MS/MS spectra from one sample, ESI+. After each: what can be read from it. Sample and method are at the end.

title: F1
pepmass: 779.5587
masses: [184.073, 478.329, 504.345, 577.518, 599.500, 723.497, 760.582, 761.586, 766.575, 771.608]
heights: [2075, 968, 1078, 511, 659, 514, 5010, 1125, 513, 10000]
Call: Tentative composition C40H80N2O10P+. Much of the strong signal is not assigned to this ion. tR 6.8 min.

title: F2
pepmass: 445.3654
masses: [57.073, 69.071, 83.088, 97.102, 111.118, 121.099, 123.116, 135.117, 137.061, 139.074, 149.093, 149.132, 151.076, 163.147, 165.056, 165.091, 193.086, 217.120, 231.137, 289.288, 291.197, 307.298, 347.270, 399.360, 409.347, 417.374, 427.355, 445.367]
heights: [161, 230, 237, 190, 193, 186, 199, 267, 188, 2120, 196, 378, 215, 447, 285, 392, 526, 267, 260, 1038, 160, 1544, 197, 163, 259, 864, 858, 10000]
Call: Composition C29H49O3+; not identified further. tR 6.8 min.
Peaks:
m/z 445.367 precursor
m/z 427.355 C29H47O2+ (H2O lost)
m/z 417.374 C28H49O2+ (CO lost)
m/z 409.347 C29H45O+ (2 H2O lost)
m/z 399.360 C28H47O+ (CH2O2 lost)
m/z 307.298 C21H39O+
m/z 291.197 C18H27O3+
m/z 289.288 C21H37+
m/z 231.137 C15H19O2+
m/z 193.086 C11H13O3+
m/z 165.091 C10H13O2+
m/z 165.056 C9H9O3+
m/z 163.147 C12H19+
m/z 151.076 C9H11O2+
m/z 149.132 C11H17+
m/z 137.061 C8H9O2+
m/z 135.117 C10H15+
m/z 123.116 C9H15+
m/z 111.118 C8H15+
m/z 97.102 C7H13+

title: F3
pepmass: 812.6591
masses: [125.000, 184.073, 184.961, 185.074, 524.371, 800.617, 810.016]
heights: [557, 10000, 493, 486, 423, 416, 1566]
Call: Tentative composition C47H91NO7P+. tR 7.2 min.
Peaks:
m/z 524.371 C26H55NO7P+
m/z 184.073 C5H15NO4P+
m/z 125.000 C2H6O4P+

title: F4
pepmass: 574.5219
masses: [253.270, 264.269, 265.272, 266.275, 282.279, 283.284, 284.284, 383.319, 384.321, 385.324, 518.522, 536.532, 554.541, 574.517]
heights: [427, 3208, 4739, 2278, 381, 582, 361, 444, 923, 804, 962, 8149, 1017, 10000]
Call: Composition C35H69NNaO3+; not identified further. A better scan would help confirm this. tR 7.2 min.

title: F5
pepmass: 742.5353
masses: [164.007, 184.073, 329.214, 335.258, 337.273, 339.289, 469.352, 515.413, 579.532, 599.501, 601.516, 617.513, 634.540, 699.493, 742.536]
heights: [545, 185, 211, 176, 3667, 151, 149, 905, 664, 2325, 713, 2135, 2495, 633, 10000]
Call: Tentative composition C39H78NNaO8P+. Likely class: Glycerophospholipids. tR 7.3 min.
Peaks:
m/z 742.536 precursor
m/z 699.493 C37H73NaO8P+ (C2H5N lost)
m/z 617.513 C37H70NaO5+
m/z 601.516 C37H70NaO4+
m/z 164.007 C2H8NNaO4P+

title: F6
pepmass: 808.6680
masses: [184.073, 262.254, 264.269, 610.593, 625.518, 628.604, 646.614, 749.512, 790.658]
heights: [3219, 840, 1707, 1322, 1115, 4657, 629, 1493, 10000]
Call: Neutral losses: H2O to 790.658, C6H12O6 to 628.604. tR 7.6 min.

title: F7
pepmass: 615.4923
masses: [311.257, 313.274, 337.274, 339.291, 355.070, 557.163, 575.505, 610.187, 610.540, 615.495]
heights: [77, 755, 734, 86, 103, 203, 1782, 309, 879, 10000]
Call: Tentative composition C37H68NaO5+. Likely class: Glycerolipids. tR 7.7 min.
Peaks:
m/z 615.495 precursor
m/z 339.291 C21H39O3+
m/z 313.274 C19H37O3+

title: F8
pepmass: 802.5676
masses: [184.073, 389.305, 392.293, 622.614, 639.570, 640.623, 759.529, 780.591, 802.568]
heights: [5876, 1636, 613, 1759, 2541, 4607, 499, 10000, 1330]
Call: Tentative composition C45H82NNaO7P+. This ion alone may not settle the call. tR 7.7 min.

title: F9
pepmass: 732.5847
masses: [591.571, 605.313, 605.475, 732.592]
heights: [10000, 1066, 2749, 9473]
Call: Ranked ion formulas (unconfirmed): C41H83NO7P+ (score 0.16, explains 81%). tR 7.8 min.

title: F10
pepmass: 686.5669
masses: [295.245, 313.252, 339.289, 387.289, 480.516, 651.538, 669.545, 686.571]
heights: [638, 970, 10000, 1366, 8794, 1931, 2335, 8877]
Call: Ranked ion formulas (unconfirmed): C43H76NO5+ (score 0.15, explains 90%). tR 7.9 min.

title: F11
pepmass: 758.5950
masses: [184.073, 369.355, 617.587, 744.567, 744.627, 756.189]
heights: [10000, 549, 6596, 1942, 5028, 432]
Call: Tentative composition C43H83NO7P+. What was isolated is the M+2 isotope of that ion. tR 8.0 min.

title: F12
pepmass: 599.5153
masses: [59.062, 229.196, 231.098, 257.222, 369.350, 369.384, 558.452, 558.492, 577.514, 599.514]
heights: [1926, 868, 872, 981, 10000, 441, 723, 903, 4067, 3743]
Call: Tentative composition C38H67N2O3+. This ion alone may not settle the call. tR 8.1 min.
Peaks:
m/z 599.514 precursor
m/z 558.492 C36H64NO3+ (C2H3N lost)
m/z 369.384 C23H49N2O+
m/z 257.222 C14H29N2O2+
m/z 229.196 C17H25+

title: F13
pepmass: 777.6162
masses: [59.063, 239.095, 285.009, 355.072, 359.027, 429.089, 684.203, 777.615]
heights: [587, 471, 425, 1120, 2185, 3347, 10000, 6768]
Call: Reads as siloxane background ion. tR 8.1 min.

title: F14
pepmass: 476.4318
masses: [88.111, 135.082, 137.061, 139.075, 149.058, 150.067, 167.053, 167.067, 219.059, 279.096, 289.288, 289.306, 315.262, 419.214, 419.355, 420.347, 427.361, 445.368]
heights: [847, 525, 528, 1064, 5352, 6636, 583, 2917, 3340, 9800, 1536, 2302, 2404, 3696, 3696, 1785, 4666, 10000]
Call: Low-mass fragments fit 135.082 C9H11O+, 88.111 C5H14N+. tR 8.2 min.

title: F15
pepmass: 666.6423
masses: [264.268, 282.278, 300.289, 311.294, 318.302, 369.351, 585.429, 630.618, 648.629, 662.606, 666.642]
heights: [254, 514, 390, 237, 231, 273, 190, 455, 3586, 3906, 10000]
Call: Composition C42H84NO4+; not identified further. Likely class: Sphingolipids. tR 8.3 min.
Peaks:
m/z 666.642 precursor
m/z 648.629 C42H82NO3+ (H2O lost)
m/z 630.618 C42H80NO2+ (2 H2O lost)
m/z 318.302 C18H40NO3+
m/z 311.294 C20H39O2+
m/z 300.289 C18H38NO2+
m/z 282.278 C18H36NO+
m/z 264.268 C18H34N+

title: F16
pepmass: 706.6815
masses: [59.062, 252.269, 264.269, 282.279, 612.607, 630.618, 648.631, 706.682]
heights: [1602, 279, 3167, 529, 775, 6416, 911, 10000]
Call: Ranked ion formulas (unconfirmed): C44H88N3O3+ (score 0.21, explains 81%). tR 8.5 min.

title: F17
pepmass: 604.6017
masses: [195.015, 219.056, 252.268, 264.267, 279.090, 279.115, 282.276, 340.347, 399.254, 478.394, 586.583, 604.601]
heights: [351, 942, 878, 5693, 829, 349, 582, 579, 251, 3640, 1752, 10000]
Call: Tentative composition C40H78NO2+. tR 8.5 min.

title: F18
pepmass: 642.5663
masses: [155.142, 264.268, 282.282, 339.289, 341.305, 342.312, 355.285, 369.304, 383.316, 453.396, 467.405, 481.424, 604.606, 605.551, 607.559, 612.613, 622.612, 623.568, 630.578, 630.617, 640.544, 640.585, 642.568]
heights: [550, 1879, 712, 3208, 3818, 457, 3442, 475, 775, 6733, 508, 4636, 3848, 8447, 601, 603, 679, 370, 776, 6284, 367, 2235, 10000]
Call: Tentative composition C38H76NO6+. Likely class: Glycerolipids. tR 8.5 min.
Peaks:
m/z 642.568 precursor
m/z 481.424 C30H57O4+
m/z 453.396 C28H53O4+
m/z 383.316 C23H43O4+
m/z 355.285 C21H39O4+
m/z 341.305 C21H41O3+
m/z 339.289 C21H39O3+
m/z 282.282 C18H36NO+
m/z 264.268 C18H34N+
m/z 155.142 C10H19O+

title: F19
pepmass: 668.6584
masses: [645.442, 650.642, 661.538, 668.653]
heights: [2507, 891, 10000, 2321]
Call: Tentative composition C42H86NO4+. A better scan would help confirm this. Much of the strong signal is not assigned to this ion. tR 8.8 min.

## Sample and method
Species: Mus musculus
Sample metadata: material: plasma; time: 10 months; treatment: maternal Western diet plus BPA
Study: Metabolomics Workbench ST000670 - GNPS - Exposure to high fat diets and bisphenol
